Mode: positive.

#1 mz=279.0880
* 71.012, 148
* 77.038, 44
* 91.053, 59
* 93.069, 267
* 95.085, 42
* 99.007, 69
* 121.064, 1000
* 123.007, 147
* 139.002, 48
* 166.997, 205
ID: Ion C14H15O6+, likely [M+H]+ of C14H14O6; structure open. Confidence 0.84. Retention 272 s.
Assigned peaks: 121.064 C8H9O+; 99.007 C4H3O3+; 95.085 C7H11+; 93.069 C7H9+; 91.053 C7H7+; 77.038 C6H5+; 71.012 C3H3O2+

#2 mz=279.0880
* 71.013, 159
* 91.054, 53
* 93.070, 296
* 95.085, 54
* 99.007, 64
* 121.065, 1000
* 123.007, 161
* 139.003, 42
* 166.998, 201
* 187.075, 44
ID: Ion C14H15O6+, likely [M+H]+ of C14H14O6; structure open. Confidence 0.84. Retention 273 s.
Assigned peaks: 187.075 C12H11O2+; 121.065 C8H9O+; 99.007 C4H3O3+; 95.085 C7H11+; 93.070 C7H9+; 91.054 C7H7+; 71.013 C3H3O2+

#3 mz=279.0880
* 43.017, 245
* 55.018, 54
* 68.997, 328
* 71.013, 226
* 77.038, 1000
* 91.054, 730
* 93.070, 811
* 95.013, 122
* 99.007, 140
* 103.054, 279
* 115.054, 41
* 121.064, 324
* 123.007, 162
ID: Ion C14H15O6+, likely [M+H]+ of C14H14O6; structure open. Confidence 0.78. Retention 273 s.
Assigned peaks: 121.064 C8H9O+; 115.054 C9H7+; 103.054 C8H7+; 99.007 C4H3O3+; 95.013 C5H3O2+; 93.070 C7H9+; 91.054 C7H7+; 77.038 C6H5+; 71.013 C3H3O2+; 68.997 C3HO2+; 55.018 C3H3O+; 43.017 C2H3O+

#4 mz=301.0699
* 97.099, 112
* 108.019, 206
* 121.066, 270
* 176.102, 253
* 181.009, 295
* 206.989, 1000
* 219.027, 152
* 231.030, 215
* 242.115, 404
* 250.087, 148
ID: Tentative composition C14H14NaO6+. This ion alone may not settle the call. Retention 273 s.

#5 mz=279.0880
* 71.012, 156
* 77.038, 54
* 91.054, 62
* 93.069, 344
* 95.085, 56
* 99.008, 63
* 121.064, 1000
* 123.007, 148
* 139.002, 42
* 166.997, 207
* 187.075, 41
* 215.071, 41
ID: Ion C14H15O6+, likely [M+H]+ of C14H14O6; structure open. Confidence 0.84. Retention 275 s.
Assigned peaks: 215.071 C13H11O3+; 187.075 C12H11O2+; 121.064 C8H9O+; 99.008 C4H3O3+; 95.085 C7H11+; 93.069 C7H9+; 91.054 C7H7+; 77.038 C6H5+; 71.012 C3H3O2+

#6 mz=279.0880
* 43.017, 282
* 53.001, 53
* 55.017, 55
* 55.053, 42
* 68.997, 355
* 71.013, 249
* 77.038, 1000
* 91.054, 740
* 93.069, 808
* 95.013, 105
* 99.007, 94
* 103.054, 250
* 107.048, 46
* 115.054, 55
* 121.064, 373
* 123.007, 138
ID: Ion C14H15O6+, likely [M+H]+ of C14H14O6; structure open. Confidence 0.78. Retention 275 s.
Assigned peaks: 121.064 C8H9O+; 115.054 C9H7+; 107.048 C7H7O+; 103.054 C8H7+; 99.007 C4H3O3+; 95.013 C5H3O2+; 93.069 C7H9+; 91.054 C7H7+; 77.038 C6H5+; 71.013 C3H3O2+; 68.997 C3HO2+; 55.053 C4H7+; 55.017 C3H3O+; 53.001 C3HO+; 43.017 C2H3O+

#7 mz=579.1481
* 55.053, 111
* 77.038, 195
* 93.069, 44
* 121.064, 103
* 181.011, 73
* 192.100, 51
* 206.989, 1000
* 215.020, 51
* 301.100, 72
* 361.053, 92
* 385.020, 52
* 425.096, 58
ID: By mass alone: 77.038 C6H5+, 55.053 C4H7+. No confident formula. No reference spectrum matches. Retention 276 s.

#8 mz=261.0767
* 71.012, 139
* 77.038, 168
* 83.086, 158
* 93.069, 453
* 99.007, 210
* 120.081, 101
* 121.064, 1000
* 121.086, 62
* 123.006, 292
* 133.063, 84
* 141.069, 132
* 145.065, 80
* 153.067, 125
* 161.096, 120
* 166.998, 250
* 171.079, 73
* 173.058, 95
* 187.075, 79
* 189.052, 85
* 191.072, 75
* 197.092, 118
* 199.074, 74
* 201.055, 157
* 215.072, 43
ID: By mass alone: 141.069 C11H9+, 121.086 C5H13O3+, 99.007 C4H3O3+, 93.069 C7H9+, 77.038 C6H5+, 71.012 C3H3O2+. No confident formula. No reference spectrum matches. Retention 277 s.

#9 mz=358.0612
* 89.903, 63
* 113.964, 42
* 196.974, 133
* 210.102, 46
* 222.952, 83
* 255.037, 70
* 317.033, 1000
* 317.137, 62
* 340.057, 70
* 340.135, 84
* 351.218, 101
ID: Ranked ion formulas (unconfirmed): C14H16NO8S+ (score 0.10, explains 48%). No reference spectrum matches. Retention 277 s.

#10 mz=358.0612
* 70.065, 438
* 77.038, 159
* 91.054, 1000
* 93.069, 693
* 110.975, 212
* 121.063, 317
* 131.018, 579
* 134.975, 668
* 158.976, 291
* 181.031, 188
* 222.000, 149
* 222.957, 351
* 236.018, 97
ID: By mass alone: 93.069 C7H9+, 91.054 C7H7+, 77.038 C6H5+, 70.065 C4H8N+. Often a marker: 91.054 (benzyl or tropylium), 70.065 (proline immonium); isomers are possible. No confident formula. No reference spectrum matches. Retention 277 s.

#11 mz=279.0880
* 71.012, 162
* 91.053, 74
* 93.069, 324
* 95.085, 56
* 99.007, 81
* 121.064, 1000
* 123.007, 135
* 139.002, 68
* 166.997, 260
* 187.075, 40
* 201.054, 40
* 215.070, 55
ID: Ion C14H15O6+, likely [M+H]+ of C14H14O6; structure open. Confidence 0.84. Retention 277 s.
Assigned peaks: 215.070 C13H11O3+; 201.054 C12H9O3+; 187.075 C12H11O2+; 121.064 C8H9O+; 99.007 C4H3O3+; 95.085 C7H11+; 93.069 C7H9+; 91.053 C7H7+; 71.012 C3H3O2+

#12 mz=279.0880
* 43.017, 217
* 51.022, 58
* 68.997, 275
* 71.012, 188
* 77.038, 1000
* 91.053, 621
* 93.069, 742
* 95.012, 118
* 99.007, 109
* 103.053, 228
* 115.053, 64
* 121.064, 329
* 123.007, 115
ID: Ion C14H15O6+, likely [M+H]+ of C14H14O6; structure open. Confidence 0.78. Retention 277 s.
Assigned peaks: 121.064 C8H9O+; 115.053 C9H7+; 103.053 C8H7+; 99.007 C4H3O3+; 95.012 C5H3O2+; 93.069 C7H9+; 91.053 C7H7+; 77.038 C6H5+; 71.012 C3H3O2+; 68.997 C3HO2+; 51.022 C4H3+; 43.017 C2H3O+

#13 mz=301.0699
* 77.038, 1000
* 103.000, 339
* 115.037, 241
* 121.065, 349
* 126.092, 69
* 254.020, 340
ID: Ion C14H14NaO6+, likely [M+Na]+ of C14H14O6; structure open. This ion alone may not settle the call. Confidence 0.78. Retention 278 s.
Assigned peaks: 121.065 C8H9O+; 103.000 CH4NaO4+; 77.038 C6H5+

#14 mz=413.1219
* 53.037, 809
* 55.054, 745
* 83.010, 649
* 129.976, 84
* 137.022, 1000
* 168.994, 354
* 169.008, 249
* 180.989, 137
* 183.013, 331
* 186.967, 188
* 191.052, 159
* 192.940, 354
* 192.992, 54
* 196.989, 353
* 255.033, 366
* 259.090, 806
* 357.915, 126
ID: Tentative composition C20H22NaO8+. This scan alone may not settle the call. Retention 278 s.

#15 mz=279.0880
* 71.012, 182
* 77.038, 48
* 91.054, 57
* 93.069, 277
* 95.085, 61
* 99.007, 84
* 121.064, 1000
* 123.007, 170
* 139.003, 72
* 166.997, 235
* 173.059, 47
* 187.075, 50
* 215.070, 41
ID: Ion C14H15O6+, likely [M+H]+ of C14H14O6; structure open. Confidence 0.84. Retention 279 s.
Assigned peaks: 215.070 C13H11O3+; 187.075 C12H11O2+; 173.059 C11H9O2+; 121.064 C8H9O+; 99.007 C4H3O3+; 95.085 C7H11+; 93.069 C7H9+; 91.054 C7H7+; 77.038 C6H5+; 71.012 C3H3O2+

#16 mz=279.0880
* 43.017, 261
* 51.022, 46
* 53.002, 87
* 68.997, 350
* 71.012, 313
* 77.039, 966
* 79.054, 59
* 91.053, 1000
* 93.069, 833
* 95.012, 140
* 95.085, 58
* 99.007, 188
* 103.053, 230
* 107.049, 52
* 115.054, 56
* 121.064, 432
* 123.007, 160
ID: Ion C14H15O6+, likely [M+H]+ of C14H14O6; structure open. Confidence 0.78. Retention 279 s.
Assigned peaks: 121.064 C8H9O+; 115.054 C9H7+; 107.049 C7H7O+; 103.053 C8H7+; 99.007 C4H3O3+; 95.085 C7H11+; 95.012 C5H3O2+; 93.069 C7H9+; 91.053 C7H7+; 79.054 C6H7+; 77.039 C6H5+; 71.012 C3H3O2+; 68.997 C3HO2+; 53.002 C3HO+; 51.022 C4H3+; 43.017 C2H3O+

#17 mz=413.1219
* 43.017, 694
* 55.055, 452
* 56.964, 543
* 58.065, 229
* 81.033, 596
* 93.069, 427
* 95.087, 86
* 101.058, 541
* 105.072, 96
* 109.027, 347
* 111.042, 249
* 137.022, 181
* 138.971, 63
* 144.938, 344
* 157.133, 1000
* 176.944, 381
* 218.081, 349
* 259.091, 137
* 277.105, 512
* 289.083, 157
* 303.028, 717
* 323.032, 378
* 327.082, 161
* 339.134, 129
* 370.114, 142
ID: Tentative composition C20H22NaO8+. This scan alone may not settle the call. Much of the strong signal is not assigned to this ion. Retention 279 s.

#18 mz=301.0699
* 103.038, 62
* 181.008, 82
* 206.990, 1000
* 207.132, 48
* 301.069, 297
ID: Tentative composition C14H14NaO6+. This ion alone may not settle the call. Confidence 0.88. Retention 279 s.
Assigned peaks: 301.069 precursor; 206.990 C7H4NaO6+; 103.038 C4H7O3+

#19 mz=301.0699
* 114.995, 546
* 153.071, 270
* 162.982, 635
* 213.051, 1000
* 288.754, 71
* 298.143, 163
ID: Tentative composition C14H14NaO6+. This ion alone may not settle the call. Much of the strong signal is not assigned to this ion. Retention 279 s.

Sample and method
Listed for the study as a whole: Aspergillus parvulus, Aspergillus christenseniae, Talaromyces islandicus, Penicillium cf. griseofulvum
Mass spectrometer: 6545 Q-TOF LC/MS
Study: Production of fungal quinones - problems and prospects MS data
